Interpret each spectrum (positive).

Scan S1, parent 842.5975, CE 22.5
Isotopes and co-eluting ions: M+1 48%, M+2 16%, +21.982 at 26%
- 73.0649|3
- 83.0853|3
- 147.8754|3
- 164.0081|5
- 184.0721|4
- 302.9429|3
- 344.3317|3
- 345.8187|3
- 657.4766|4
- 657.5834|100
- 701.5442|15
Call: Ion formula probably C46H85NO10P+. A better scan would help confirm this. (p = 0.78). Eluted at 562 s.
Peaks:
  657.5834 C43H77O4+

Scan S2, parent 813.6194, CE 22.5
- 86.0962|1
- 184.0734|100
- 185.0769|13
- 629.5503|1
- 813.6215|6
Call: Likely the lipid PC 38:3 (C46H86NO8P, [M+H]+). What was isolated is the M+1 isotope of that ion. (p = 0.83). Eluted at 532 s.

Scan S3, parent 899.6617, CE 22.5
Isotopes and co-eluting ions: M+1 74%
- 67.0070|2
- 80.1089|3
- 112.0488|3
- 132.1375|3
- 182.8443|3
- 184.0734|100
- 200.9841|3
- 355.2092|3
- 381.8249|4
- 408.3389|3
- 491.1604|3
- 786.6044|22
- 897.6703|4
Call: Ion formula probably C48H97KN2O8P+. This ion alone may not settle the call. (p = 0.86). Eluted at 531 s.

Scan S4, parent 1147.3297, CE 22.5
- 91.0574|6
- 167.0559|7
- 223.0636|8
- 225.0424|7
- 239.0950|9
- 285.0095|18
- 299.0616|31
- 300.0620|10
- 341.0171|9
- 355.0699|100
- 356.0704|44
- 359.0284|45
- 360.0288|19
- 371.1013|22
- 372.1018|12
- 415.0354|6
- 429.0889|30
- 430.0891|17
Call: Likely siloxane background ion. (p = 0.95). Eluted at 600 s.

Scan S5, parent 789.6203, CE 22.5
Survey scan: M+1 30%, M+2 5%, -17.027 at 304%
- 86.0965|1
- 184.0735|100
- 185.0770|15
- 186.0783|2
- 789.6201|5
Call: Lipid PC 36:1 (C44H86NO8P, [M+H]+); chains and positions are not fixed. What was isolated is the M+1 isotope of that ion. (p = 0.90). Eluted at 595 s.

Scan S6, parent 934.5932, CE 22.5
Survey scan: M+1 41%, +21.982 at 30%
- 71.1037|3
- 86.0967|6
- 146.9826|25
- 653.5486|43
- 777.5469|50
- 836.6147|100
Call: Precursor loses H3PO4 to 836.6147. Fragments with one fitting formula: 86.0967 C5H12N+. Eluted at 576 s.

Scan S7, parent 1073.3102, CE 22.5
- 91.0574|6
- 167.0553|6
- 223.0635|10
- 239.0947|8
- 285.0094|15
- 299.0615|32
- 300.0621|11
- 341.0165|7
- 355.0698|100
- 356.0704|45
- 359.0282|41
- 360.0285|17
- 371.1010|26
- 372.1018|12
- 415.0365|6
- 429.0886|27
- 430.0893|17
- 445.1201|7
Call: Likely siloxane background ion. (p = 0.95). Eluted at 565 s.

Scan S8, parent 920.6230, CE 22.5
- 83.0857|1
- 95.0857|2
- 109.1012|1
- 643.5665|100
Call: Ion C48H91NO13P+, likely [M+NH4]+ of C48H87O13P; structure open. (p = 0.82). Eluted at 523 s.
Peaks:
  643.5665 C42H75O4+

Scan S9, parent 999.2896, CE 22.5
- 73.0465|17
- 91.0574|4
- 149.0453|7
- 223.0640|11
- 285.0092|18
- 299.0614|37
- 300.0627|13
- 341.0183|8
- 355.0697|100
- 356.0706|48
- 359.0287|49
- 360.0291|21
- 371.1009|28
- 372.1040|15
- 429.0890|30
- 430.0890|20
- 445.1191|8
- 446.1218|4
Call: Likely siloxane background ion. (p = 0.95). Eluted at 523 s.

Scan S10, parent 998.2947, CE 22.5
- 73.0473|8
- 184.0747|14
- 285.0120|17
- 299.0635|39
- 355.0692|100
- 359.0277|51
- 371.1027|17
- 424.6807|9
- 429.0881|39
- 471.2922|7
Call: Likely siloxane background ion. (p = 0.95). Eluted at 531 s.

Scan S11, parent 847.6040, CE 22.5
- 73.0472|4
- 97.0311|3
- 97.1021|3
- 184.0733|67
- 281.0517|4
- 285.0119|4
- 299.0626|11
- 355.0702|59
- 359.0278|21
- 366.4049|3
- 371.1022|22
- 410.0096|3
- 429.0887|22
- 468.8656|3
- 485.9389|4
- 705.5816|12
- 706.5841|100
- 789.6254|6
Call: The ion is C49H85NO8P+. What was isolated is the M+1 isotope of that ion. (p = 0.90) The spectrum may be mixed. Eluted at 579 s.

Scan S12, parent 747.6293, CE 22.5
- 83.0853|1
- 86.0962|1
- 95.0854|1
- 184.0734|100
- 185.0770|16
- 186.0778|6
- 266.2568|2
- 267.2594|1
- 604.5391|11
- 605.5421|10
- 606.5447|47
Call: A weak lead: SM 37:1;O2, C42H85N2O6P, [M+H]+. What was isolated is the M+2 isotope of that ion. (p = 0.67) The spectrum may be mixed. Eluted at 544 s.

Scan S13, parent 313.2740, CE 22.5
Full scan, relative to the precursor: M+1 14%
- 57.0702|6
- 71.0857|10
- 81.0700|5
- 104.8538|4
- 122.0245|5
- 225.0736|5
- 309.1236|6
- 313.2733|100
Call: Ion formula probably C19H37O3+. Possibly formed in the source. (p = 0.86). Eluted at 574 s.
Peaks:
  313.2733 precursor
  81.0700 C6H9+
  71.0857 C5H11+
  57.0702 C4H9+

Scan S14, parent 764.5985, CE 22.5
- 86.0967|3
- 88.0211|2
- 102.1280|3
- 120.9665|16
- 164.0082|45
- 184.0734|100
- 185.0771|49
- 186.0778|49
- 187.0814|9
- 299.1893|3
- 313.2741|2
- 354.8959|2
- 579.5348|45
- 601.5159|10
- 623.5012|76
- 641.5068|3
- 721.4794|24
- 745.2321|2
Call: Ion formula probably C43H84NNaO6P+. This ion alone may not settle the call. (p = 0.66) The spectrum may be mixed. Eluted at 531 s.
Peaks:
  164.0082 C2H8NNaO4P+

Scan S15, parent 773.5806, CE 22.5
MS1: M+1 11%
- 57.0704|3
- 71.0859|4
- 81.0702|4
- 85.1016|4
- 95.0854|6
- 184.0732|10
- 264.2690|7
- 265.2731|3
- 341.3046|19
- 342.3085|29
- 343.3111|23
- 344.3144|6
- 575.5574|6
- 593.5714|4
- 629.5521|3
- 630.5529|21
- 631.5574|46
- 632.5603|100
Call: Ion formula probably C42H82N2O8P+. (p = 0.76). Eluted at 581 s.
Peaks:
  632.5603 C40H74NO4+
  341.3046 C21H41O3+
  264.2690 C18H34N+
  184.0732 C5H15NO4P+
  95.0854 C7H11+
  85.1016 C6H13+

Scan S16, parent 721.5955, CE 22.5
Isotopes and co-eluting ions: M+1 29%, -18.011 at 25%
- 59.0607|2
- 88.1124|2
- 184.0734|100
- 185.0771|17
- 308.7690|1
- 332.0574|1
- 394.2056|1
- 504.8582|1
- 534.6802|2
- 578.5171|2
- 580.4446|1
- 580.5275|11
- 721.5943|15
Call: Ion C40H83NO7P+, likely [M+H]+ of C40H82NO7P; structure open. What was isolated is the M+1 isotope of that ion. (p = 0.78). Eluted at 550 s.

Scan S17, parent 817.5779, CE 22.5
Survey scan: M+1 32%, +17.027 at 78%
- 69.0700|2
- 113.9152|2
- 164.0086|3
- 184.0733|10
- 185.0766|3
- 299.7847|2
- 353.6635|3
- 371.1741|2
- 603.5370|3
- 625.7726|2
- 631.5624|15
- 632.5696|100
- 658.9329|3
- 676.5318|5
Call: Ion formula probably C46H83NaO8P+. This ion alone may not settle the call. (p = 0.74). Eluted at 542 s.
Peaks:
  184.0733 C9H12O4+•

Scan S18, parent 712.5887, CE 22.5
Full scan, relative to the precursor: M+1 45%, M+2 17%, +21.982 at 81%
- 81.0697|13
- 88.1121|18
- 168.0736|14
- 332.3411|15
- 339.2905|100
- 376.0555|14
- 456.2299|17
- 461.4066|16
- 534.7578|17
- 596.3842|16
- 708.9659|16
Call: Ion formula probably C45H78NO5+. (p = 0.61). Eluted at 597 s.
Peaks:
  339.2905 C21H39O3+
  81.0697 C6H9+

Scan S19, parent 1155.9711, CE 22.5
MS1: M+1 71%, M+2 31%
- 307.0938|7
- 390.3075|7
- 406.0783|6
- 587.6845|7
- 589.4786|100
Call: The ion is C70H132NaO10+. This ion alone may not settle the call. Much of the strong signal is not assigned to this ion. Eluted at 580 s.

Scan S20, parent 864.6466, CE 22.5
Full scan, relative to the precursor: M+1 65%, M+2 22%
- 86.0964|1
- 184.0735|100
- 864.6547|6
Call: Ion C50H91NO8P+, likely [M+H]+ of C50H90NO8P; structure open. Likely class: Glycerophospholipids. (p = 0.87). Eluted at 581 s.
Peaks:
  864.6547 precursor
  184.0735 C5H15NO4P+

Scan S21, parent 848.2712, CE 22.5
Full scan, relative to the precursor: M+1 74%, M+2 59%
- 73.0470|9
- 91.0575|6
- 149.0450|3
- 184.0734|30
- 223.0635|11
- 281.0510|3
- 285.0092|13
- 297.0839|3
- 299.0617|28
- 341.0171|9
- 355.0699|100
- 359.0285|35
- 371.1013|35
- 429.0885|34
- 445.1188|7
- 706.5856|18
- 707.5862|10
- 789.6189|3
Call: Likely siloxane background ion. (p = 0.95). Eluted at 579 s.

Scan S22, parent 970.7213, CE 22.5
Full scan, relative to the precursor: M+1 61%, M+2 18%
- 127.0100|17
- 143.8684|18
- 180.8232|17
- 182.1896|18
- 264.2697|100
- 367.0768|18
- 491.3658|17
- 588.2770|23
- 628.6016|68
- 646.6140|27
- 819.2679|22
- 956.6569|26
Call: Likely the lipid Hex2Cer 42:3;O2 (C54H99NO13, [M+H]+). (p = 0.73). Eluted at 554 s.
Peaks:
  646.6140 C42H80NO3+
  628.6016 C42H78NO2+
  588.2770 C28H44O13+•
  491.3658 C37H47+
  264.2697 C18H34N+
  182.1896 C12H24N+

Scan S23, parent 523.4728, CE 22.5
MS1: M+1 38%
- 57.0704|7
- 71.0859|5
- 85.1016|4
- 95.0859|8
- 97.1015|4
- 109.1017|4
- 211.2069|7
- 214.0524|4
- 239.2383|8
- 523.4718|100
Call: Ion formula probably C33H63O4+. Eluted at 570 s.
Peaks:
  523.4718 precursor
  239.2383 C16H31O+
  211.2069 C14H27O+
  109.1017 C8H13+
  97.1015 C7H13+
  95.0859 C7H11+
  85.1016 C6H13+
  71.0859 C5H11+
  57.0704 C4H9+

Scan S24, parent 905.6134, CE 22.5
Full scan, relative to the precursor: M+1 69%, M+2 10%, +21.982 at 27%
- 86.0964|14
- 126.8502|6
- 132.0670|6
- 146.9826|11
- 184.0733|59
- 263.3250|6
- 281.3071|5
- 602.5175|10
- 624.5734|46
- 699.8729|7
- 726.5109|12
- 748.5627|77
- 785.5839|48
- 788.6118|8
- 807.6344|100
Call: Precursor loses H3PO4 to 807.6344. Fragments with one fitting formula: 86.0964 C5H12N+. Eluted at 572 s.

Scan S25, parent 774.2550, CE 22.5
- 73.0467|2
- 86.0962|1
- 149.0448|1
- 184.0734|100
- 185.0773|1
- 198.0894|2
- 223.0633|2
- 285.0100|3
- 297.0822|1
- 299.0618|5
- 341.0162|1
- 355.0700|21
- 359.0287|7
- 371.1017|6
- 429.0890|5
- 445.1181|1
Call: Likely siloxane background ion. (p = 0.95) The spectrum may be mixed. Eluted at 533 s.

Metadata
Organism: Homo sapiens
Mass spectrometer: Thermo Q Exactive Orbitrap
Study design: Monophasic lipid extraction was characterised in HepG2 cancer cells. Cells were treated with a desaturase inhibitor for 24 h and compared with untreated controls to see changes in lipid families.
This injection: time: 24 h; treatment: untreated control; material: HepG2 cells; method: Reversed phase; Acquity CSH C18 (100 x 2.1mm, 1.7um); strain: HepG2
Dataset: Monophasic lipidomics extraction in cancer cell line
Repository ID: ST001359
